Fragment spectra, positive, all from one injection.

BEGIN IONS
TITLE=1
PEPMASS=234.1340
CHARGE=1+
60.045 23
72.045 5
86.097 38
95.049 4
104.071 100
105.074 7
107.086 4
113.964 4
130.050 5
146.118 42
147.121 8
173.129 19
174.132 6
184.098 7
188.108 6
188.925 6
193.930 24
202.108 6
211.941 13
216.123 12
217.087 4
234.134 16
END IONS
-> Ion C10H20NO5+, likely [M+H]+ of C10H19NO5; structure open. A better scan would help confirm this. (p = 0.92). Retention time: 1.8 min.
Assigned peaks: 60.045 C2H6NO+; 72.045 C3H6NO+; 86.097 C5H12N+; 95.049 C6H7O+; 104.071 C4H10NO2+; 107.086 C8H11+; 130.050 C5H8NO3+; 146.118 C7H16NO2+; 184.098 C9H14NO3+; 202.108 C9H16NO4+; 216.123 C10H18NO4+; 234.134 C10H20NO5+ (precursor)
Ranked candidates for C10H19NO5 [M+H]+: Methyl pantothenate, COC(=O)CCNC(=O)C(O)C(C)(C)CO: 0.21; Hopantenic acid, CC(C)(CO)C(O)C(=O)NCCCC(=O)O: 0.03; not listed: 0.76

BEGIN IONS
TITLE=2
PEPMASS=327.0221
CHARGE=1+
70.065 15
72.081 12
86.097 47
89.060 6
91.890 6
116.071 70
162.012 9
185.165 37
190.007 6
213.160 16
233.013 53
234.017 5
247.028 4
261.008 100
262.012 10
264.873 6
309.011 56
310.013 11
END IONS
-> Likely Hirudonucleodisulfide b, CSc1c(C(O)CO)sc2nc3[nH]c(=O)[nH]c(=O)c3nc12 (C11H10N4O4S2, [M+H]+). Retention time: 1.9 min.

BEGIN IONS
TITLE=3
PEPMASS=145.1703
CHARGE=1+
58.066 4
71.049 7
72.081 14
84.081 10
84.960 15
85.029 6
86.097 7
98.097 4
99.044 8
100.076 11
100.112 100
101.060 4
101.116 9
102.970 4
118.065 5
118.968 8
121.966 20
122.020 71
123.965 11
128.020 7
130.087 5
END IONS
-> Ion C8H21N2+, likely [M+H]+ of C8H20N2; structure open. Some main peaks are unassigned, so the spectrum may be mixed. Retention time: 1.8 min.

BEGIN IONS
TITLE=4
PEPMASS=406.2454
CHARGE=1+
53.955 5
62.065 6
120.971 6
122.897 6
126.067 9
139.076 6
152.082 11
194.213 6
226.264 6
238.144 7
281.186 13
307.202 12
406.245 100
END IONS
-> Tentative composition C20H32N5O4+. (p = 0.66). Retention time: 1.7 min.
Assigned peaks: 126.067 C5H8N3O+; 139.076 C8H11O2+; 152.082 C7H10N3O+; 238.144 C13H20NO3+; 281.186 C15H25N2O3+; 307.202 C17H27N2O3+; 406.245 C20H32N5O4+ (precursor)

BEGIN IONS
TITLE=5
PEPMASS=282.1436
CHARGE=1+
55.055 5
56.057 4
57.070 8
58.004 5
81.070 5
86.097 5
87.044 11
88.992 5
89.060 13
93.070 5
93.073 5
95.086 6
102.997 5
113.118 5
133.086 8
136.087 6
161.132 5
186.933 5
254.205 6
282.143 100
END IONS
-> Tentative composition C11H21N3NaO4+. Another ion of the same compound would help confirm this. (p = 0.64). Retention time: 1.7 min.
Assigned peaks: 55.055 C4H7+; 57.070 C4H9+; 81.070 C6H9+; 86.097 C5H12N+; 87.044 C4H7O2+; 89.060 C4H9O2+; 93.070 C7H9+; 95.086 C7H11+; 133.086 C6H13O3+; 136.087 C7H10N3+; 282.143 C11H21N3NaO4+ (precursor)

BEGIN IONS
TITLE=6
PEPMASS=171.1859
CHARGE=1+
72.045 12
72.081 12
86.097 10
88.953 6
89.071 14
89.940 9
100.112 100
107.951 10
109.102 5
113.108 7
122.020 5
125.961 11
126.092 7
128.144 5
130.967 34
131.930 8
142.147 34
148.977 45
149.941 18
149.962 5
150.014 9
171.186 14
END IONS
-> Ion C10H23N2+, likely [M+H]+ of C10H22N2; structure open. A better scan would help confirm this. (p = 0.83). Retention time: 1.9 min.
Assigned peaks: 72.081 C4H10N+; 86.097 C5H12N+; 100.112 C6H14N+; 113.108 C6H13N2+; 128.144 C8H18N+; 171.186 C10H23N2+ (precursor)
Ranked candidates for C10H22N2 [M+H]+: N,N,N',N'-tetraethylethene-1,2-diamine, CCN(C=CN(CC)CC)CC: 0.16; not listed: 0.84

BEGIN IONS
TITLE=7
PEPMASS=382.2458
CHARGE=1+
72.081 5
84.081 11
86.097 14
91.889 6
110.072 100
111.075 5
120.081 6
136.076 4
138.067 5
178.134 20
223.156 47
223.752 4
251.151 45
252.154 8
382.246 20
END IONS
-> Tentatively CCC(C)C(NC(=O)C(NC(=O)C(N)Cc1cnc[nH]1)C(C)CC)C(=O)O or a related isomer (C18H31N5O4, [M+H]+). (p = 0.52). Retention time: 2.0 min.
Assigned peaks: 72.081 C4H10N+; 84.081 C5H10N+; 86.097 C5H12N+; 110.072 C5H8N3+; 120.081 C8H10N+; 136.076 C8H10NO+; 138.067 C6H8N3O+; 178.134 C10H16N3+; 223.156 C11H19N4O+; 251.151 C12H19N4O2+; 382.246 C18H32N5O4+ (precursor)
Ranked candidates for C18H31N5O4 [M+H]+: CC(C)CC(NC(=O)C(CC(C)C)NC(=O)C(N)Cc1cnc[nH]1)C(=O)O: 0.16; CCC(C)C(NC(=O)C(CC(C)C)NC(=O)C(N)Cc1cnc[nH]1)C(=O)O: 0.08; CCC(C)C(NC(=O)C(NC(=O)C(N)Cc1cnc[nH]1)C(C)CC)C(=O)O: 0.08; CCC(C)C(NC(=O)C(N)Cc1cnc[nH]1)C(=O)NC(CC(C)C)C(=O)O: 0.06; not listed: 0.62

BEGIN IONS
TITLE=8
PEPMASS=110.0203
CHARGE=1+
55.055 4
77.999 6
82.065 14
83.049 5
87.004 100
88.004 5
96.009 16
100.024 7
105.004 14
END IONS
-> Reads as magnesium adduct ion (MgC2H4N3O+). (p = 0.91). Retention time: 1.8 min.

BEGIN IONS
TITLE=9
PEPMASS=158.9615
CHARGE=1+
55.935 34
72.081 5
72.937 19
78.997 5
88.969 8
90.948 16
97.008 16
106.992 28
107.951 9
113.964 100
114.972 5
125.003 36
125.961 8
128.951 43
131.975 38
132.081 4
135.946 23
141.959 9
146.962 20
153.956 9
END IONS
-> Likely inorganic or metal-containing ion. (p = 0.80). Retention time: 1.9 min.

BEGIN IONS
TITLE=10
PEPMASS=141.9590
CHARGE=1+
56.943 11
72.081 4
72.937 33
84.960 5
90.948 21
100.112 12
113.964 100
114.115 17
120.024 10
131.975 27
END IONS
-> Likely inorganic or metal-containing ion. (p = 0.80). Retention time: 1.7 min.

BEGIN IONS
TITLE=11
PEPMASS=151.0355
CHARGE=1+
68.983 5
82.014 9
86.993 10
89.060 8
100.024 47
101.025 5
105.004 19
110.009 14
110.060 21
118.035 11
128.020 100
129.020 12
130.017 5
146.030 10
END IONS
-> Reads as magnesium adduct ion (MgC5H7N2O2+). (p = 0.79). Retention time: 1.7 min.

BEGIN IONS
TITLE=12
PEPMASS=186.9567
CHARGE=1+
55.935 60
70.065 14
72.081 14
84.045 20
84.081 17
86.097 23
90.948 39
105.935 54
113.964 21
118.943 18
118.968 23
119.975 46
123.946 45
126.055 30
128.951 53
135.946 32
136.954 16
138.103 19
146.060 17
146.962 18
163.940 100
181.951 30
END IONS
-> Likely inorganic or metal-containing ion. (p = 0.80). Retention time: 1.7 min.

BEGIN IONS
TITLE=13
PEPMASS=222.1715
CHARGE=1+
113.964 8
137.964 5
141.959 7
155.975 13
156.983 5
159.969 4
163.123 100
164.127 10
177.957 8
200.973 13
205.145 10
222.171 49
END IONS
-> Ion C11H20N5+, likely [M+H]+ of C11H19N5; structure open. (p = 0.85). Retention time: 1.7 min.
Assigned peaks: 163.123 C10H15N2+; 205.145 C11H17N4+; 222.171 C11H20N5+ (precursor)

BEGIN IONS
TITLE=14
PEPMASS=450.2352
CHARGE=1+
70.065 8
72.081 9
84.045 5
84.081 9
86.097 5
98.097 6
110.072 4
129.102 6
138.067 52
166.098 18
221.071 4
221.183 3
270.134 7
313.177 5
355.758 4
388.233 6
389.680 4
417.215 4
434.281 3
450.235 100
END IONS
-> Tentative composition C21H32N5O6+. Another ion of the same compound would help confirm this. (p = 0.57). Retention time: 2.0 min.
Assigned peaks: 70.065 C4H8N+; 72.081 C4H10N+; 84.045 C4H6NO+; 84.081 C5H10N+; 86.097 C5H12N+; 98.097 C6H12N+; 110.072 C5H8N3+; 129.102 C6H13N2O+; 138.067 C6H8N3O+; 166.098 C8H12N3O+; 221.071 C14H9N2O+; 270.134 C13H20NO5+; 313.177 C15H25N2O5+; 450.235 C21H32N5O6+ (precursor)

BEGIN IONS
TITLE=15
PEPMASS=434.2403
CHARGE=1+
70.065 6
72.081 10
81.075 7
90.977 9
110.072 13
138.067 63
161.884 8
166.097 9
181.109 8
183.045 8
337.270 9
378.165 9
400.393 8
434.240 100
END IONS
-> Ion C21H32N5O5+, likely [M+H]+ of C21H31N5O5; structure open. (p = 0.76). Retention time: 1.7 min.
Assigned peaks: 70.065 C4H8N+; 72.081 C4H10N+; 110.072 C5H8N3+; 138.067 C6H8N3O+; 166.097 C8H12N3O+; 181.109 C8H13N4O+; 183.045 C12H7O2+; 434.240 C21H32N5O5+ (precursor)
Ranked candidates for C21H31N5O5 [M+H]+: O=C1CC2(CCCC2)C(O)C(=O)N1CCC(O)CN1CCN(c2ncc(O)cn2)CC1 (in silico): 0.09; O=C1CC2(CCC(O)C2)C(O)C(=O)N1CCCCN1CCN(c2ncc(O)cn2)CC1 (in silico): 0.06; not listed: 0.85

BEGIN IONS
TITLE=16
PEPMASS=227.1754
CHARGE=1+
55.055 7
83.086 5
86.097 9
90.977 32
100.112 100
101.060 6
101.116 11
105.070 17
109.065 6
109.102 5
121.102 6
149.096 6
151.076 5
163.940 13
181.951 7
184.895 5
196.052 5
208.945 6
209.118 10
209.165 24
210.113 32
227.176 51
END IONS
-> Tentative composition C12H23N2O2+. (p = 0.80). Retention time: 1.7 min.
Assigned peaks: 55.055 C4H7+; 83.086 C6H11+; 86.097 C5H12N+; 100.112 C6H14N+; 101.060 C5H9O2+; 105.070 C8H9+; 109.065 C7H9O+; 109.102 C8H13+; 121.102 C9H13+; 149.096 C10H13O+; 209.165 C12H21N2O+; 227.176 C12H23N2O2+ (precursor)

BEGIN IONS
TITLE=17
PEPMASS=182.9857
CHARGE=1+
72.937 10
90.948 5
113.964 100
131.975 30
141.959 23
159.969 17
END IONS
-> Likely inorganic or metal-containing ion. (p = 0.80). Retention time: 1.9 min.

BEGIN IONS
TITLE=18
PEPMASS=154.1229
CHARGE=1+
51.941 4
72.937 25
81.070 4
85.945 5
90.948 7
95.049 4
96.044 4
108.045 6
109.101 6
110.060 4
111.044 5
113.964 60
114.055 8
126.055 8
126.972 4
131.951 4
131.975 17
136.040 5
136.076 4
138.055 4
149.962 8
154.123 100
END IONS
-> Tentative composition C9H16NO+. A better scan would help confirm this. Retention time: 1.7 min.

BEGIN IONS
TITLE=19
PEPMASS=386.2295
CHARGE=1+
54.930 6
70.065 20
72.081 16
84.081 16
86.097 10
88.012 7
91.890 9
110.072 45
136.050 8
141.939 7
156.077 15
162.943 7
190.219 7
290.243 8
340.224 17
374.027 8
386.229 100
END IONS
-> Tentative composition C18H32N3O6+. (p = 0.74). Retention time: 1.8 min.
Assigned peaks: 70.065 C4H8N+; 72.081 C4H10N+; 84.081 C5H10N+; 86.097 C5H12N+; 110.072 C5H8N3+; 136.050 C6H6N3O+; 156.077 C6H10N3O2+; 340.224 C17H30N3O4+; 386.229 C18H32N3O6+ (precursor)

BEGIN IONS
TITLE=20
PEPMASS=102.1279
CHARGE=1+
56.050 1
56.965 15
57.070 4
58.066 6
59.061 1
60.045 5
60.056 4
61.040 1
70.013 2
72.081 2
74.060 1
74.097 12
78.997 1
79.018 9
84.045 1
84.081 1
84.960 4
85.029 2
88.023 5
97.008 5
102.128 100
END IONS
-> Tentative composition C6H16N+. Retention time: 2.0 min.

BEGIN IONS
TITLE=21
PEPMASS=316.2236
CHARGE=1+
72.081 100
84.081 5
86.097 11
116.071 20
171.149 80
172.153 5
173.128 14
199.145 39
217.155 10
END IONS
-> [M+H]+ of C15H29N3O4; probably CC(C)C(N)C(=O)NC(C(=O)NC(C(=O)O)C(C)C)C(C)C or a near isomer. Likely class: Polypeptides. (p = 0.71). Retention time: 1.8 min.
Assigned peaks: 72.081 C4H10N+; 84.081 C5H10N+; 86.097 C5H12N+; 116.071 C5H10NO2+; 171.149 C9H19N2O+; 173.128 C8H17N2O2+; 199.145 C10H19N2O2+; 217.155 C10H21N2O3+
Ranked candidates for C15H29N3O4 [M+H]+: CC(C)C(N)C(=O)NC(C(=O)NC(C(=O)O)C(C)C)C(C)C: 0.71; not listed: 0.29

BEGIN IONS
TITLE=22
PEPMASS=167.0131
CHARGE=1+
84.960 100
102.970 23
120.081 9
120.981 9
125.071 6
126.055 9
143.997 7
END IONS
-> Reads as calcium adduct ion (CaC5H7N2O2+). (p = 0.65). Retention time: 1.8 min.

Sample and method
Organism or sample type: Homo sapiens
Acquired on: Q Exactive
Study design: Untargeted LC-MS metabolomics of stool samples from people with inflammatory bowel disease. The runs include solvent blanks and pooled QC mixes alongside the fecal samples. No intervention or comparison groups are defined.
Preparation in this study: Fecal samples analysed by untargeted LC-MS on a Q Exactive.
Material: feces
Clinical group: inflammatory bowel disease
Study: IBD Stool Samples Metabolomics
